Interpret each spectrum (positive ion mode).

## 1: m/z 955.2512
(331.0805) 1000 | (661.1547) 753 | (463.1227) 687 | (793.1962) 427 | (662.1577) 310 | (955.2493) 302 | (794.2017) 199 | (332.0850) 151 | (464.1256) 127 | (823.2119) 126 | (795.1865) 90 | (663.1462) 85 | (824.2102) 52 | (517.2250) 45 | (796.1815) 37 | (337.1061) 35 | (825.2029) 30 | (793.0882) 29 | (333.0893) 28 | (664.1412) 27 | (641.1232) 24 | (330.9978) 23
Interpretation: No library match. No formula scored well. Neutral losses: C5H8O4 to 823.2119, C6H10O5 to 793.1962. RT = 211 s

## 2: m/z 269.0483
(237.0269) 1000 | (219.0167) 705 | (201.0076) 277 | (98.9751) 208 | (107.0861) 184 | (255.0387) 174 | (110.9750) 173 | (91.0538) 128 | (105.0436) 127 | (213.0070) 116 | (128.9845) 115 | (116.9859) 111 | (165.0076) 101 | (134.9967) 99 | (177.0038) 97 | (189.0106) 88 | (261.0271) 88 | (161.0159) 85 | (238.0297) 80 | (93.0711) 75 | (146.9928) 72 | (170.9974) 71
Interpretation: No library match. No formula scored well. Low-mass fragments fit 107.0861 C8H11+, 91.0538 C7H7+. RT = 212 s

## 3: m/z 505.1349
(301.0704) 1000 C16H13O6+ | (302.0749) 237 | (303.0510) 130 C15H11O7+ | (286.0502) 43 | (304.0524) 32 | (371.0708) 25 | (331.0812) 21
Interpretation: C24H25O12+; most likely C24H24O12 as [M+H]+. No structure assigned. Likely class: Flavonoids. RT = 222 s

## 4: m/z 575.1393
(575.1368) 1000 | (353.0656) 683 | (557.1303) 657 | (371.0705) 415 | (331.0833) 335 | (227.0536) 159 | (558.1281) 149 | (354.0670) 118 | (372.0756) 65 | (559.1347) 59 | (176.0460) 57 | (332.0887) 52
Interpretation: Composition C25H28NaO14+; not identified further. This ion alone may not settle the call. RT = 225 s

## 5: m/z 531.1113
(531.1101) 1000 precursor | (368.0503) 388 C17H13NaO8+• | (347.0757) 321 | (185.0412) 315 C6H10NaO5+ | (439.0549) 293 | (369.0547) 289 | (421.0453) 200 | (403.0309) 76 C18H11O11+ | (370.0638) 70 C17H15NaO8+• | (422.0463) 69 | (348.0761) 64 | (440.0571) 51 | (387.0690) 33 | (331.0820) 32 C17H15O7+ | (332.0472) 24 | (463.0531) 22
Interpretation: Likely Syringetin-3-O-glucoside, COc1cc(-c2oc3cc(O)cc(O)c3c(=O)c2OC2OC(CO)C(O)C(O)C2O)cc(OC)c1O or a close isomer (C23H24O13, [M+Na]+). Likely class: Flavonoids. RT = 244 s

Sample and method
Source given for the study: food metagenome
Instrument: maXis
Study design: A reference collection of about 3500 food and beverage samples from the Global FoodOmics Project, analysed by untargeted LC-MS/MS to support a food-specific spectral search tool. The runs are not arranged as a controlled experiment with comparison groups.
Extract: ethanol
Method: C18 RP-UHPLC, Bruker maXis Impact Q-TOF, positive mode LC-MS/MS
Material: food and beverage
Title: Global Foodomics dataset 3500
